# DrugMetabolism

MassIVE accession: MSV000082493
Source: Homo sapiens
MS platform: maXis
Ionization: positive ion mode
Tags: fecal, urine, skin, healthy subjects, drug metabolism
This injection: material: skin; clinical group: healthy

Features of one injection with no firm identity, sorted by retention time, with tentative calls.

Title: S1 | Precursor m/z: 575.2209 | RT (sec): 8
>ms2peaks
Masse 423.0223, Int. 84
Masse 407.4451, Int. 93
Masse 366.1434, Int. 90
Masse 365.1371, Int. 999
Masse 338.1114, Int. 155
Masse 337.1041, Int. 792
Masse 288.9926, Int. 84 C11H6NaO8+
Masse 265.1476, Int. 80
Masse 261.1081, Int. 711 C13H18NaO4+
Masse 233.0817, Int. 161 C13H13O4+
Assignment: Ion C31H36NaO9+, likely [M+Na]+ of C31H36O9; structure open.

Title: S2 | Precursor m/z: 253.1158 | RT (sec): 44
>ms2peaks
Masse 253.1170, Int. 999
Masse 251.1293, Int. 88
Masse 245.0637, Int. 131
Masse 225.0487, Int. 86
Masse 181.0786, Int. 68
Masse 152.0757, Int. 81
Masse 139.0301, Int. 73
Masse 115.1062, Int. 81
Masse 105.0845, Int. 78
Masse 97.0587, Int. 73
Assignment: Best ion formula, uncertain: C12H17N2O4+. This scan alone may not settle the call.

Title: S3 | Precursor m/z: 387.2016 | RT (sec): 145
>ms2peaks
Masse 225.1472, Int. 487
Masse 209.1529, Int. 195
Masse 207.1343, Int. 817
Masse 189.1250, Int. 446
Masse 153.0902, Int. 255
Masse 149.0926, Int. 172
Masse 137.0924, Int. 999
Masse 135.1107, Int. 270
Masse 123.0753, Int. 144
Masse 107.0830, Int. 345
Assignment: Ion C19H31O8+, likely [M+H]+ of C19H30O8; structure open. Much of the strong signal is not assigned to this ion.

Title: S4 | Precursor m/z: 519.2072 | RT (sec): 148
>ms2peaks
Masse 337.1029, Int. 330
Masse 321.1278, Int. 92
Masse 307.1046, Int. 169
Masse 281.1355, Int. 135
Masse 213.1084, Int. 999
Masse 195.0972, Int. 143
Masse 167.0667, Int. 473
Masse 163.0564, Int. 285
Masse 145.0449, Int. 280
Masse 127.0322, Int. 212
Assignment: Composition C23H35O13+; not identified further. This scan alone may not settle the call. Much of the strong signal is not assigned to this ion.

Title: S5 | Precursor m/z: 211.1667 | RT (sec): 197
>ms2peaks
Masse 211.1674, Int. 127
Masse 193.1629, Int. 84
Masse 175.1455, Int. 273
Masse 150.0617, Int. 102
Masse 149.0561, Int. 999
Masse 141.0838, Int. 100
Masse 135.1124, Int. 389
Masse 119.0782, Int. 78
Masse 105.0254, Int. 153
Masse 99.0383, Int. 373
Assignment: Best ion formula, uncertain: C13H23O2+. Much of the strong signal is not assigned to this ion.

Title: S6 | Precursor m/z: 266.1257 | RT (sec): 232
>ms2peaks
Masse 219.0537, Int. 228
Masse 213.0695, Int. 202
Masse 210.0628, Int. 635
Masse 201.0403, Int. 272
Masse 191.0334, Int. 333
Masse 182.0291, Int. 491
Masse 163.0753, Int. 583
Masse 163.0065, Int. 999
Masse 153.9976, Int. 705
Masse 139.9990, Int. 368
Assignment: Precursor loses C4H8 to 210.0628.

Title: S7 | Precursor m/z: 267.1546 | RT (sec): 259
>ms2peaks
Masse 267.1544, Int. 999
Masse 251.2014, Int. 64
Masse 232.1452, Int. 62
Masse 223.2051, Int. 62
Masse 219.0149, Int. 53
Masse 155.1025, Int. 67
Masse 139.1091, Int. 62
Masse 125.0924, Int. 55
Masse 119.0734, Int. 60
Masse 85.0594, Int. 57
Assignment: Composition C13H24NaO4+; not identified further. This ion alone may not settle the call.

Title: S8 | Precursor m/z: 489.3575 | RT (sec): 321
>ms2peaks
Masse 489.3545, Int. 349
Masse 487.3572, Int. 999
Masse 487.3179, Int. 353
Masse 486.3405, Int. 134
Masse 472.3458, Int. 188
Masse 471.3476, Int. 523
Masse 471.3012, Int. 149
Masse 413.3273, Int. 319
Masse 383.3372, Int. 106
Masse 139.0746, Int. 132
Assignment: Best ion formula, uncertain: C30H49O5+.

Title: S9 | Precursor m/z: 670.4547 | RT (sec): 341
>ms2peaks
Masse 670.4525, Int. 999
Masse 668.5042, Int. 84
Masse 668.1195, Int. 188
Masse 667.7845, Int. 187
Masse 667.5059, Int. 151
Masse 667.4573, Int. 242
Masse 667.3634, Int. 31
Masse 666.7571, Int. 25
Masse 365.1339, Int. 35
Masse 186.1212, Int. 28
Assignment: No confident match or formula.

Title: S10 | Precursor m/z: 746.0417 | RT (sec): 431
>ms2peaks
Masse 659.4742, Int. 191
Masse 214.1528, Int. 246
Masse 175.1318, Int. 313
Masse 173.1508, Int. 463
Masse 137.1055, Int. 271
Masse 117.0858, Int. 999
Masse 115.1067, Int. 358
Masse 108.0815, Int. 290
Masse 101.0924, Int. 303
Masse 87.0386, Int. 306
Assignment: Small ions: 108.0815 C7H10N+.

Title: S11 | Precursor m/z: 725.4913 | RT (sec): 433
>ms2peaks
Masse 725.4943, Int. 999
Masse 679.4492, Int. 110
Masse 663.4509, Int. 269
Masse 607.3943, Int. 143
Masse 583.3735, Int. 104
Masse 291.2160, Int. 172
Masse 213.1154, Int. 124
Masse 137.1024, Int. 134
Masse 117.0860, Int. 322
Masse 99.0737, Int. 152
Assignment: Precursor loses C2H6O to 679.4492.
